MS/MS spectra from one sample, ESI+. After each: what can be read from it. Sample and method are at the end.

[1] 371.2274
54.8747/40
89.0597/999 <C4H9O2+ (piece *CCOCCO)>
133.0860/557 <C6H13O3+ (piece *CCOCCOCCO)>
177.1117/112 <C8H17O4+ (piece *CCOCCOCCOCCO)>
[M+H]+ of C16H34O9: Octaethylene glycol, OCCOCCOCCOCCOCCOCCOCCOCCO. Class: Organooxygen compounds. Elutes at 114 s.
Possible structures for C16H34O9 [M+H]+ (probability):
- Octaethylene glycol, OCCOCCOCCOCCOCCOCCOCCOCCO 0.92
- other 0.08

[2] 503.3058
64.9726/50
87.0438/106 <C4H7O2+>
89.0597/999 <C4H9O2+ (piece *CCOCCO)>
111.1008/52
133.0859/568 <C6H13O3+ (piece *CCOCCOCCO)>
160.1877/55
177.1121/111 <C8H17O4+ (piece *CCOCCOCCOCCO)>
[M+H]+ of C22H46O12, probably undecaethylene glycol, OCCOCCOCCOCCOCCOCCOCCOCCOCCOCCOCCO. Class: Organooxygen compounds. Elutes at 117 s.
Possible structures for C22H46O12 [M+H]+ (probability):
- undecaethylene glycol, OCCOCCOCCOCCOCCOCCOCCOCCOCCOCCOCCO 0.86
- other 0.14

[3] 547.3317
70.9788/50
87.0440/111 <C4H7O2+>
89.0597/999 <C4H9O2+>
133.0861/419 <C6H13O3+>
177.1121/129 <C8H17O4+>
194.0002/50
235.1736/55
442.9369/58
539.2400/61
Tentatively dodecaethylene glycol, OCCOCCOCCOCCOCCOCCOCCOCCOCCOCCOCCOCCO (C24H50O13, [M+H]+). Class: Organooxygen compounds. Elutes at 118 s.
Possible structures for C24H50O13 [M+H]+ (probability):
- dodecaethylene glycol, OCCOCCOCCOCCOCCOCCOCCOCCOCCOCCOCCOCCO 0.62
- other 0.38

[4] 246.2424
54.0337/8
57.0704/15 <C4H9+>
70.0654/48
85.1011/11 <C6H13+>
87.9913/8
88.0757/107
97.9867/9
102.0912/32
106.0863/74
119.1316/8
124.0868/227
146.9430/8
202.2163/10 <C12H28NO+ loss of C2H4O>
228.2326/69 <C14H30NO+ loss of H2O>
246.2426/999 <C14H32NO2+ precursor>
Composition C14H32NO2+; not identified further. Class: Fatty Acyls. Elutes at 131 s.

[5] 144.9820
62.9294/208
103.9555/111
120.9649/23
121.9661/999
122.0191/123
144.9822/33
Reads as inorganic or metal-containing ion. Elutes at 138 s.

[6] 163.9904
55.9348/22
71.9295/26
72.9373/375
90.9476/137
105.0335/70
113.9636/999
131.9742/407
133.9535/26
Reads as inorganic or metal-containing ion. Elutes at 140 s.

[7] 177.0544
71.0456/31
72.9374/38
113.9633/50
119.0493/101 <C8H7O+ loss of C2H2O2>
121.0288/41 <C7H5O2+ (piece *c1ccccc1C(=O)O)>
128.9505/88
149.0233/999 <C8H5O3+ loss of C2H4>
171.1374/46
[M+H-H2O]+ of C10H10O4, probably Monoethyl phthalate, CCOC(=O)c1ccccc1C(=O)O. Elutes at 144 s.
Possible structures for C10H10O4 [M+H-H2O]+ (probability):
- Monoethyl phthalate, CCOC(=O)c1ccccc1C(=O)O 0.73
- other 0.27

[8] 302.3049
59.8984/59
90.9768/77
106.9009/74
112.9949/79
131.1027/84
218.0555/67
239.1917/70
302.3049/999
Ion formula probably C18H40NO2+. Elutes at 145 s.

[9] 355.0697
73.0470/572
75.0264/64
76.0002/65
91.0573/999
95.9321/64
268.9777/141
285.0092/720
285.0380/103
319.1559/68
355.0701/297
Reads as siloxane background ion. Elutes at 146 s.

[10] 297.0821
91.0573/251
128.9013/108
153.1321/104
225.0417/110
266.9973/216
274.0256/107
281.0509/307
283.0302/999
Likely iron adduct ion: FeC10H25O4S+. Elutes at 149 s.

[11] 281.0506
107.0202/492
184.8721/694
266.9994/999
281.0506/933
Reads as siloxane background ion. This scan alone may not settle the call. Elutes at 149 s.

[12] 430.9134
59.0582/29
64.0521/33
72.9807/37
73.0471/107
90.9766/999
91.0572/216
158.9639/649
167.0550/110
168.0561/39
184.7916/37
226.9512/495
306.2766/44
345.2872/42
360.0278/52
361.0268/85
Likely salt cluster ion: C6H6O12Na7+. Elutes at 151 s.

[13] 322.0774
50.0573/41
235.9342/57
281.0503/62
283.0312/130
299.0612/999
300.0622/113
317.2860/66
Reads as siloxane background ion. Elutes at 157 s.

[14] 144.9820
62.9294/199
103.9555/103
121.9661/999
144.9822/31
Reads as inorganic or metal-containing ion. Elutes at 229 s.

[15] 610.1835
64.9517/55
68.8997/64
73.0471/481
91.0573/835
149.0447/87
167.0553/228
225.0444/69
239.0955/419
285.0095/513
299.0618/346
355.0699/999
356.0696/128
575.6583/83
Reads as siloxane background ion. Elutes at 238 s.

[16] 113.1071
58.0656/999 <C3H8N+ loss of C3H5N>
69.0448/78 <C3H5N2+ loss of C3H8>
72.0810/68 <C4H10N+ loss of C2H3N>
85.0761/139 <C4H9N2+ loss of C2H4>
113.1073/875 <C6H13N2+ precursor>
Ion C6H13N2+, likely [M+H]+ of C6H12N2; structure open. Class: Organonitrogen compounds. Elutes at 276 s.
Possible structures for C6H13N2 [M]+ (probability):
- cyanomethyl-ethyl-dimethylazanium, CC[N+](C)(C)CC#N 0.15
- other 0.85

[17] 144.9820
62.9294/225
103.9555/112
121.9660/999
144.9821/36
Reads as inorganic or metal-containing ion. Elutes at 289 s.

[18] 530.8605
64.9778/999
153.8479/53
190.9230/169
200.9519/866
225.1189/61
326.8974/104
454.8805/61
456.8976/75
Reads as inorganic or metal-containing ion. Elutes at 350 s.

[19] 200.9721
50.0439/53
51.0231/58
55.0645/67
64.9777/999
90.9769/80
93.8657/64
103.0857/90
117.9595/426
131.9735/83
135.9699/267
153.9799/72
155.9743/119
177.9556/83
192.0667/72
Reads as inorganic or metal-containing ion. Elutes at 365 s.

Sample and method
Mass spectrometer: Q Exactive
Method: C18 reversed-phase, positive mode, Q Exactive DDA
Run type: blank
Data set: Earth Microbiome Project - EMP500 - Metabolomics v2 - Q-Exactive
